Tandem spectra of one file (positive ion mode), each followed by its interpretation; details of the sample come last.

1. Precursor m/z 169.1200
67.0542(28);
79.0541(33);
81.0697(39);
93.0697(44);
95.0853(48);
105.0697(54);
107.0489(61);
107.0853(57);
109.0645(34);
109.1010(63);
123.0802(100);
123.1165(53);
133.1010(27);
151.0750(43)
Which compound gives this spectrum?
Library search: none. No confident formula. Small ions: 123.1165 C9H15+, 123.0802 C8H11O+, 95.0853 C7H11+. Observed at 2.0 min.

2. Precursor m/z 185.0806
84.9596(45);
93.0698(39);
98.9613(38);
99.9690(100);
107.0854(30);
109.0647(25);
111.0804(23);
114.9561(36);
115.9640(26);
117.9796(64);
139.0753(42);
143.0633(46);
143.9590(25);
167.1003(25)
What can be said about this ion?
Ion formula C9H13O4+; adduct and structure open. Another ion of the same compound would help confirm this. Some main peaks are unassigned, so the spectrum may be mixed. Observed at 2.0 min.

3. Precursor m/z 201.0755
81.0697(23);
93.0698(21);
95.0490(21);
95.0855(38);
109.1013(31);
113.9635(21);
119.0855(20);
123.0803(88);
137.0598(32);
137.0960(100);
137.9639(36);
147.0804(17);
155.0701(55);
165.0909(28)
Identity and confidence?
Ion formula C9H13O5+; adduct and structure open. Observed at 2.0 min.

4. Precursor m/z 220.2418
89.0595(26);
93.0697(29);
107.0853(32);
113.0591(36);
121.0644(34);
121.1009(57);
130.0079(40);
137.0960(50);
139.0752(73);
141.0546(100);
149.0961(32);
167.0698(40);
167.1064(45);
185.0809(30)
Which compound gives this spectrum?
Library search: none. No confident formula. Observed at 2.1 min.

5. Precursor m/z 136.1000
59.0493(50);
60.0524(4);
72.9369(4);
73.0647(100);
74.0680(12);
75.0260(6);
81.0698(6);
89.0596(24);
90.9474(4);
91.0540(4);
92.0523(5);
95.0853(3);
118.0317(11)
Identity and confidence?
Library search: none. No confident formula. Small ions: 81.0698 C6H9+. Observed at 2.1 min.

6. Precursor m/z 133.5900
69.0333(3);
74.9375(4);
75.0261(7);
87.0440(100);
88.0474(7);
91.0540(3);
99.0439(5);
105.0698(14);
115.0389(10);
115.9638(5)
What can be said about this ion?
Likely inorganic or metal-containing ion. This scan alone may not settle the call. Observed at 2.1 min.

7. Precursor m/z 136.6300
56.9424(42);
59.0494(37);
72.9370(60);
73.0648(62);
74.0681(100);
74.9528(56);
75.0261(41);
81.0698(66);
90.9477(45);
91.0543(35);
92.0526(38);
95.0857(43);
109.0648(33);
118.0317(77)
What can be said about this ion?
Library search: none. No confident formula. Observed at 2.1 min.

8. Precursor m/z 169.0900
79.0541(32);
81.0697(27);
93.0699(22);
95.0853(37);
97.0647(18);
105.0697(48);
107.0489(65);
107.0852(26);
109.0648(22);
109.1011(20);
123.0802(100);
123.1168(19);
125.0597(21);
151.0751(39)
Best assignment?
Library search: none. No confident formula. Small ions: 107.0852 C8H11+, 95.0853 C7H11+, 93.0699 C7H9+. Observed at 2.2 min.

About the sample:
The study covers: Bacteria, Fungi
MS platform: Q Exactive Plus
Study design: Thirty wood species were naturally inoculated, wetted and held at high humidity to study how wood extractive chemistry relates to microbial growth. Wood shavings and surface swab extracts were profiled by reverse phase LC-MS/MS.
Material: wood shavings extract
Extract: 50% methanol soak
Method: reverse phase LC-MS/MS, Q Exactive Plus
Title: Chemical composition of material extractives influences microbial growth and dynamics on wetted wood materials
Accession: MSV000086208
